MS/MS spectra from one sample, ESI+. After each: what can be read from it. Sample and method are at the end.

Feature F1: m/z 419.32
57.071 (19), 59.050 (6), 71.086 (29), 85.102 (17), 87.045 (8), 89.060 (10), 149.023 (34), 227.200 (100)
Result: Fragments with one fitting formula: 89.060 C4H9O2+, 87.045 C4H7O2+, 85.102 C6H13+, 71.086 C5H11+, 59.050 C3H7O+, 57.071 C4H9+. It comes off at 1729 s.

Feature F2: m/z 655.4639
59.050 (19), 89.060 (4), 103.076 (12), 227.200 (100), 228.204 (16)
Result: Fragments with one fitting formula: 103.076 C5H11O2+, 59.050 C3H7O+. It comes off at 1733 s.

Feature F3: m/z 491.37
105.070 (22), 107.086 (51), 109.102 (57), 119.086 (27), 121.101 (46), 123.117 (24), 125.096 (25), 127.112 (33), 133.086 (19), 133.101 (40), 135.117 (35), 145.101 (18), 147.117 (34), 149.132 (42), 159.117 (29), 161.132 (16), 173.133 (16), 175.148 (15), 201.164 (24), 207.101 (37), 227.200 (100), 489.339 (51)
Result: Fragments with one fitting formula: 173.133 C13H17+, 159.117 C12H15+, 147.117 C11H15+, 145.101 C11H13+, 135.117 C10H15+, 123.117 C9H15+, 121.101 C9H13+, 119.086 C9H11+, 109.102 C8H13+, 107.086 C8H11+, 105.070 C8H9+. It comes off at 1724 s.

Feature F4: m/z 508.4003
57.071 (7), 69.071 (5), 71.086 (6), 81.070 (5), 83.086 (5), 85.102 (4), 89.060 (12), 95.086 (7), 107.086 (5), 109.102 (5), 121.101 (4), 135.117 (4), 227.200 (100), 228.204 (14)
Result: Fragments with one fitting formula: 109.102 C8H13+, 107.086 C8H11+, 95.086 C7H11+, 89.060 C4H9O2+, 71.086 C5H11+, 57.071 C4H9+. It comes off at 1732 s.

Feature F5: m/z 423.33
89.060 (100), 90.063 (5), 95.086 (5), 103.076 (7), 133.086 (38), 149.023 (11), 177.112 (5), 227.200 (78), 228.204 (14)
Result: Fragments with one fitting formula: 103.076 C5H11O2+, 95.086 C7H11+, 89.060 C4H9O2+. Possible markers: 89.060 (polyethylene glycol unit). It comes off at 1730 s.

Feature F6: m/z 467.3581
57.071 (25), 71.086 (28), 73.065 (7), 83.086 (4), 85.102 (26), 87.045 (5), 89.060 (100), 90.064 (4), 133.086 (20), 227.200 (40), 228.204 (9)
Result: Fragments with one fitting formula: 89.060 C4H9O2+, 87.045 C4H7O2+, 85.102 C6H13+, 73.065 C4H9O+, 71.086 C5H11+, 57.071 C4H9+. Possible markers: 89.060 (polyethylene glycol unit). It comes off at 1727 s.

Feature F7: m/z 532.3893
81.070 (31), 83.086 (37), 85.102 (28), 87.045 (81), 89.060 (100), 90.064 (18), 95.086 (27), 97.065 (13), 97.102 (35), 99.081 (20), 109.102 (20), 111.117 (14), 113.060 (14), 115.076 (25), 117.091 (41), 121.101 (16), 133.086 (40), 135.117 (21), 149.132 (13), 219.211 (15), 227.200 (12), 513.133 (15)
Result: Fragments with one fitting formula: 135.117 C10H15+, 121.101 C9H13+, 117.091 C6H13O2+, 115.076 C6H11O2+, 113.060 C6H9O2+, 111.117 C8H15+, 109.102 C8H13+, 99.081 C6H11O+, 97.102 C7H13+, 97.065 C6H9O+, 95.086 C7H11+, 89.060 C4H9O2+, 87.045 C4H7O2+, 85.102 C6H13+, 83.086 C6H11+, 81.070 C6H9+. Possible markers: 89.060 (polyethylene glycol unit). It comes off at 1730 s.

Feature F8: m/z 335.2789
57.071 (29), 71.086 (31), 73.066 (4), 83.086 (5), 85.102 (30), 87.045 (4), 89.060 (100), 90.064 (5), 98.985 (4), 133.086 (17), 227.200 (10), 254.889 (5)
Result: Fragments with one fitting formula: 89.060 C4H9O2+, 85.102 C6H13+, 71.086 C5H11+, 57.071 C4H9+. Possible markers: 89.060 (polyethylene glycol unit). It comes off at 1727 s.

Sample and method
Sample origin: Theonella swinhoei
MS platform: Q Exactive
Study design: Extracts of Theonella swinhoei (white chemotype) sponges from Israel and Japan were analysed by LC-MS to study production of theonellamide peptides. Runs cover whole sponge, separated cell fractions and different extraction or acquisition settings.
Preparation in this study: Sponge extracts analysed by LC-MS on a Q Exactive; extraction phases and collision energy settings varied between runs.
Dataset: Theonella swinhoei (white chemotype)
Accession: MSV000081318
